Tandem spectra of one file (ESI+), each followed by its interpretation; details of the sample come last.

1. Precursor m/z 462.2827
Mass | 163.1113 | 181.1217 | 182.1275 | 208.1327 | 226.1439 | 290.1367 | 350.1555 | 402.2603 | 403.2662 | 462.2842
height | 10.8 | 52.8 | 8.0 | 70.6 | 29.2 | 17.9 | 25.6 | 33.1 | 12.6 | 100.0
Best ion formula, uncertain: C24H41NNaO6+. Estimated probability 0.62. RT = 6.8 min.
Annotated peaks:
462.2842: C24H41NNaO6+ precursor
402.2603: C22H37NNaO4+
350.1555: C16H25NNaO6+
290.1367: C14H21NNaO4+
226.1439: C12H20NO3+
208.1327: C12H18NO2+
181.1217: C11H17O2+
163.1113: C11H15O+

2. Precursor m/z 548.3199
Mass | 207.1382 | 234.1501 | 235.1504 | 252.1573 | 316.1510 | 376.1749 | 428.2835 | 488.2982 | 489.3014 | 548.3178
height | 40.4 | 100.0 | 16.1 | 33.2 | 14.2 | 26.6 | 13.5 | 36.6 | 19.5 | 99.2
Ion formula C28H47NNaO8+; adduct and structure open. This scan alone may not settle the call. RT = 6.9 min

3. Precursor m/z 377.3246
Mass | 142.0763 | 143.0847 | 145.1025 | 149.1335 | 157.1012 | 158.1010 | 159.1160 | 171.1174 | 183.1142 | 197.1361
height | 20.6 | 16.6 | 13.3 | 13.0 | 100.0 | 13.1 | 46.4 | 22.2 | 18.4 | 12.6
Candidate ion formulas, none certain: C21H45O5+ (score 0.43, explains 41%). Small ions: 171.1174 C13H15+, 159.1160 C12H15+, 157.1012 C12H13+, 143.0847 C11H11+. RT = 6.9 min

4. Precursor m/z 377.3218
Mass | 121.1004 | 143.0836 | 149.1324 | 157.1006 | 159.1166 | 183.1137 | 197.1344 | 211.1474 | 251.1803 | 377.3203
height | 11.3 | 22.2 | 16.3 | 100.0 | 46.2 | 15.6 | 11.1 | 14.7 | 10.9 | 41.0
Best ion formula, uncertain: C28H41+. Estimated probability 0.75. RT = 6.9 min.
Annotated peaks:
377.3203: C28H41+ precursor
251.1803: C19H23+
211.1474: C16H19+
159.1166: C12H15+
157.1006: C12H13+
149.1324: C11H17+
121.1004: C9H13+

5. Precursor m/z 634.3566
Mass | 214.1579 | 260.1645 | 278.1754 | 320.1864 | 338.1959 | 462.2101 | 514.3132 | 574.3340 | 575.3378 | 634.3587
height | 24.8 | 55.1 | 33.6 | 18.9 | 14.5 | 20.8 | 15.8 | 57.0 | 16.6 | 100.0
Best ion formula, uncertain: C32H53NNaO10+. Estimated probability 0.56. RT = 6.9 min.
Annotated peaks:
634.3587: C32H53NNaO10+ precursor
574.3340: C30H49NNaO8+
462.2101: C22H33NNaO8+
338.1959: C18H28NO5+
320.1864: C18H26NO4+
278.1754: C16H24NO3+
260.1645: C16H22NO2+
214.1579: C15H20N+

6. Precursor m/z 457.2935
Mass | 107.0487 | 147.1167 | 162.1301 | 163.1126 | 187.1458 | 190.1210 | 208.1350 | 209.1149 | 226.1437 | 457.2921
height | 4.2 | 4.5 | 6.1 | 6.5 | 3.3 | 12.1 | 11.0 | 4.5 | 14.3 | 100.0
Best ion formula, uncertain: C28H41O5+. This scan alone may not settle the call. RT = 6.9 min

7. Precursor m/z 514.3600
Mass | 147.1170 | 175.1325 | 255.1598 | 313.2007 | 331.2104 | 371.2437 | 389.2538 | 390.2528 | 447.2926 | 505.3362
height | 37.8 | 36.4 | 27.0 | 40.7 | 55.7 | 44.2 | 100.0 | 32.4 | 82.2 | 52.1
Small ions: 147.1170 C11H15+. RT = 7.0 min

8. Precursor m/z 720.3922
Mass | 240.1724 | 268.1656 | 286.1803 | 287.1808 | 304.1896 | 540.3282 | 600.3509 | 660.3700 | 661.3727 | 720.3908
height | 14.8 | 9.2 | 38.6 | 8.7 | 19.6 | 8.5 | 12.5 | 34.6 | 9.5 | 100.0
Mass differences fit C2H4O2 to 660.3700, C6H12O6 to 540.3282. RT = 7.0 min

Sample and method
Organism: Atta texana
Mass spectrometer: maXis
Sample metadata: setting: fungus garden layer B; extract: dichloromethane-methanol (2:1); method: C18 reversed phase LC, maXis Q-TOF, ESI positive; material: fungus garden
Project: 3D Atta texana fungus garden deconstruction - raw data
